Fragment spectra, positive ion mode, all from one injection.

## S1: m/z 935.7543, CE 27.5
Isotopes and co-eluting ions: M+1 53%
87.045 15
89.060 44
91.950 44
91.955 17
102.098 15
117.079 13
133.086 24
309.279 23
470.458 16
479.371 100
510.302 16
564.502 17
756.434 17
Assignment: Best ion formula, uncertain: C54H104NaO10+. RT = 6.7 min.
Peak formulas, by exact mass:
87.045 = C4H7O2+

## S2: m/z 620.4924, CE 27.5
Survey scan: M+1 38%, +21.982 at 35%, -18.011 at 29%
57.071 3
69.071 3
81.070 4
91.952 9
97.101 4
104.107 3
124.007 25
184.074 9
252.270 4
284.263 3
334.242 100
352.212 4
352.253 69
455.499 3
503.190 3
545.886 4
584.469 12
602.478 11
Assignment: [M+H]+ of C34H69NO6S; a weak lead is Sulfobacin A, CC(C)CCCCCCCCCCCC(O)CC(=O)NC(CS(=O)(=O)O)C(O)CCCCCCCCCCCC(C)C or something close to it. Likely class: Fatty Acyls. RT = 6.7 min.
Peak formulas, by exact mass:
584.469 = C34H66NO4S+ (2 H2O lost)
352.253 = C17H38NO4S+
334.242 = C17H36NO3S+
124.007 = C2H6NO3S+
97.101 = C7H13+
81.070 = C6H9+
Ranked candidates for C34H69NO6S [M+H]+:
Sulfobacin A, CC(C)CCCCCCCCCCCC(O)CC(=O)NC(CS(=O)(=O)O)C(O)CCCCCCCCCCCC(C)C: 0.53
CCCCCCCCCCCCCCCC(O)C(=O)NC(CS(=O)(=O)O)C(O)CCCCCCCCCCCCCC: 0.09
something else: 0.38

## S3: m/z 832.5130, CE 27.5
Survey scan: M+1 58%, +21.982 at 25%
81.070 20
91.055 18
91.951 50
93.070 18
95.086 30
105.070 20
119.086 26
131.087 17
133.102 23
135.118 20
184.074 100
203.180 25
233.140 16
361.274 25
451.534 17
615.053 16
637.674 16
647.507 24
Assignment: Tentatively the lipid PS 40:8 (C46H74NO10P, [M+H]+). RT = 6.8 min.
Peak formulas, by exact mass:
361.274 = C23H37O3+
233.140 = C11H21O5+
203.180 = C15H23+
184.074 = C5H15NO4P+
135.118 = C10H15+
133.102 = C10H13+
131.087 = C10H11+
119.086 = C9H11+
105.070 = C8H9+
95.086 = C7H11+
93.070 = C7H9+
91.055 = C7H7+
81.070 = C6H9+

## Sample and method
Sample origin: Mus musculus
Acquired on: Thermo Q Exactive Orbitrap
Medium: linoleic acid-enriched diet
Treatment: vehicle
Material: blood plasma
Sample metadata: diet: LA; sample source: Plasma; chromatography: Reversed phase; Thermo Acclaim C30 (150 x 2.1mm,3um)
Data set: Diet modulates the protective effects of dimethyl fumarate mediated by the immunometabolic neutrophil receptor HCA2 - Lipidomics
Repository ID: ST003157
